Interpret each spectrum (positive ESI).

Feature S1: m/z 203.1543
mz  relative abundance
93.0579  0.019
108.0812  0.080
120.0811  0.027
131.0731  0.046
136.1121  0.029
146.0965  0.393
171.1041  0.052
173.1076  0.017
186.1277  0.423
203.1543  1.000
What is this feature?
Composition C13H19N2+; not identified further. Confidence 0.96. RT = 15.2 min Energy setting: 40.
Peak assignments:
108.0812 = C7H10N+ loss of C6H9N
131.0731 = C9H9N+•
136.1121 = C9H14N+ loss of C4H5N
146.0965 = C10H12N+ loss of C3H7N
203.1543 = precursor

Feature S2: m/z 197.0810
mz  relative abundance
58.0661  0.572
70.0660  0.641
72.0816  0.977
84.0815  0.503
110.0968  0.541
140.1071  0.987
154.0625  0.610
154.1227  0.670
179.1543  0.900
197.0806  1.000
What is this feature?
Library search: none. Formula: undetermined. Small ions: 58.0661 C3H8N+. The spectrum may be mixed. RT = 15.2 min Energy setting: 40.

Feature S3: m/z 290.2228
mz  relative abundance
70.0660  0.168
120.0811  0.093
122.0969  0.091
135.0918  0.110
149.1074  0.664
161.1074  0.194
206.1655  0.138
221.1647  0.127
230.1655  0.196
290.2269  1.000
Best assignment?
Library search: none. Formula: undetermined. Small ions: 70.0660 C4H8N+. Often a marker: 70.0660 (proline immonium); isomers are possible. The spectrum may be mixed. RT = 15.3 min Energy setting: 40.

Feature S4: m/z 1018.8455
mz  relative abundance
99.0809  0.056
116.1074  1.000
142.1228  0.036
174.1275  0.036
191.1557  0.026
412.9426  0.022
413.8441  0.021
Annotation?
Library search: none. Formula: undetermined. Small ions: 116.1074 C6H14NO+, 99.0809 C6H11O+. RT = 15.3 min Energy setting: 40.

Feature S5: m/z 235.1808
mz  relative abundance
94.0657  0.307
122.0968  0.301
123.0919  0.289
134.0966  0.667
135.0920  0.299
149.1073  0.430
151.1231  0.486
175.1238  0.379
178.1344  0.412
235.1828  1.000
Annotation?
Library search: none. Formula: undetermined. Small ions: 123.0919 C7H11N2+, 94.0657 C6H8N+. The spectrum may be mixed. RT = 15.5 min Energy setting: 40.

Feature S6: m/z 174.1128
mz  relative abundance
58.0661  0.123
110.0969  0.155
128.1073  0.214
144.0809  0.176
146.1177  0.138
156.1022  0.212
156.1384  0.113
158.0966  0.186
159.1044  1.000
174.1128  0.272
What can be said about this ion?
Likely formula C8H15NO3 ([M+H]+, ion C8H16NO3+). The spectrum may be mixed. RT = 15.5 min Energy setting: 40.

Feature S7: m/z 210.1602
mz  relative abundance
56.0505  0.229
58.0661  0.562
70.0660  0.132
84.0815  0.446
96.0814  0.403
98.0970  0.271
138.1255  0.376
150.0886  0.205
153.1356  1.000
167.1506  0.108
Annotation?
Composition C11H20N3O+; not identified further. This ion alone may not settle the call. Confidence 0.94. The spectrum may be mixed. RT = 15.7 min Energy setting: 40.
Peak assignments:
56.0505 = C3H6N+
58.0661 = C3H8N+
70.0660 = C4H8N+
84.0815 = C5H10N+
96.0814 = C6H10N+
98.0970 = C6H12N+

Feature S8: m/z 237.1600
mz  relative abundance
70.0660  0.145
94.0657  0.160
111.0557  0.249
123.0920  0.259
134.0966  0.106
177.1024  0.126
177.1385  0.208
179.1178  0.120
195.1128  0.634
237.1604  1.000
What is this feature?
Composition C13H21N2O2+; not identified further. This ion alone may not settle the call. Confidence 0.96. The spectrum may be mixed. RT = 15.8 min Energy setting: 40.
Peak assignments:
70.0660 = C4H8N+
94.0657 = C6H8N+
111.0557 = C5H7N2O+
123.0920 = C7H11N2+
177.1024 = C10H13N2O+ loss of C3H8O
237.1604 = precursor

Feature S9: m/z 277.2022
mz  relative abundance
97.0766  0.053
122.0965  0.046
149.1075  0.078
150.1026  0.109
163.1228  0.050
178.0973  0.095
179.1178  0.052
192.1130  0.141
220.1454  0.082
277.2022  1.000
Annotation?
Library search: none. Formula: undetermined. Small ions: 97.0766 C5H9N2+. RT = 16.0 min Energy setting: 40.

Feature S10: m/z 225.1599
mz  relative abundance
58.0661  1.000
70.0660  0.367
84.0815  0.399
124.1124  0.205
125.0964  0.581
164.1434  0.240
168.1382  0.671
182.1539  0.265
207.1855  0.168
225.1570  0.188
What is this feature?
Best ion formula, uncertain: C12H21N2O2+. This ion alone may not settle the call. Confidence 0.68. The spectrum may be mixed. RT = 16.1 min Energy setting: 40.
Peak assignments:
58.0661 = C3H8N+
70.0660 = C4H8N+
84.0815 = C5H10N+
124.1124 = C8H14N+
125.0964 = C8H13O+
164.1434 = C11H18N+ loss of CH3NO2

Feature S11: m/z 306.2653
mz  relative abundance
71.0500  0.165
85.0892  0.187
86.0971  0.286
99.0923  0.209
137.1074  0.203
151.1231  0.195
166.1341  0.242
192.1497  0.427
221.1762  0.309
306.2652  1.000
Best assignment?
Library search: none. Formula: undetermined. Small ions: 166.1341 C9H16N3+, 99.0923 C5H11N2+, 86.0971 C5H12N+, 71.0500 C4H7O+. Often a marker: 86.0971 (leucine or isoleucine immonium); isomers are possible. RT = 16.2 min Energy setting: 40.

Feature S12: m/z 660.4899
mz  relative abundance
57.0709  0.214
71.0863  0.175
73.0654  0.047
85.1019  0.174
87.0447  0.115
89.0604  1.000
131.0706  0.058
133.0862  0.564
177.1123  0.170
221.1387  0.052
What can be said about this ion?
Tentatively CCCCCCCCCCOCCOCCOCCOCCOCCOCCOCCOCCOCCOCCOCCO or a related isomer (C32H66O12, [M+NH4]+). Likely class: Organooxygen compounds. Confidence 0.60. RT = 16.2 min Energy setting: 40.
Peak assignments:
57.0709 = C4H9+
71.0863 = C5H11+
73.0654 = C4H9O+
85.1019 = C6H13+
87.0447 = C4H7O2+
89.0604 = C4H9O2+
131.0706 = C6H11O3+
133.0862 = C6H13O3+
177.1123 = C8H17O4+
221.1387 = C10H21O5+
Possible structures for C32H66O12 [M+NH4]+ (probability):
CCCCCCCCCCOCCOCCOCCOCCOCCOCCOCCOCCOCCOCCOCCO 0.60
none of these 0.40

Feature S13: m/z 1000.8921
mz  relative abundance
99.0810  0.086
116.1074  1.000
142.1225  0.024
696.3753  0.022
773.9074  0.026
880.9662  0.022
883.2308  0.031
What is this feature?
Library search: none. Formula: undetermined. Small ions: 116.1074 C6H14NO+, 99.0810 C6H11O+. RT = 16.2 min Energy setting: 40.

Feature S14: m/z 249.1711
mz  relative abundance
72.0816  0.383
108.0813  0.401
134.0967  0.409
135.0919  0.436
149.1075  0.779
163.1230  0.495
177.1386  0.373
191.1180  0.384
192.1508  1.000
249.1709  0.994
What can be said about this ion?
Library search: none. Formula: undetermined. Small ions: 149.1075 C9H13N2+, 108.0813 C7H10N+, 72.0816 C4H10N+. The spectrum may be mixed. RT = 16.2 min Energy setting: 40.

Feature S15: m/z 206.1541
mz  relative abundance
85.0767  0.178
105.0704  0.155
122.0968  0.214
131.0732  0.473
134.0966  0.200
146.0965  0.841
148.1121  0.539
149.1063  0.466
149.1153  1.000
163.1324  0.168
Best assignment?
Likely formula C13H19NO ([M+H]+, ion C13H20NO+). Confidence 0.76. The spectrum may be mixed. RT = 16.3 min Energy setting: 40.
Peak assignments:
105.0704 = C8H9+
131.0732 = C9H9N+•
146.0965 = C10H12N+ loss of C3H8O
148.1121 = C10H14N+ loss of C3H6O
Possible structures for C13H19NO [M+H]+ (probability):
CC(=O)CC(C)NCCc1ccccc1 0.41
none of these 0.59

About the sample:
Sample origin: Mus musculus
MS platform: Thermo Q Exactive Plus Orbitrap
Genotype: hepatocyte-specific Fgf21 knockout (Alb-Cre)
Material: heart
Time: 8 weeks post-surgery
Treatment: transverse aortic constriction
Method: positive ion mode, reversed phase C18
Sample metadata: surgery: TAC
Project: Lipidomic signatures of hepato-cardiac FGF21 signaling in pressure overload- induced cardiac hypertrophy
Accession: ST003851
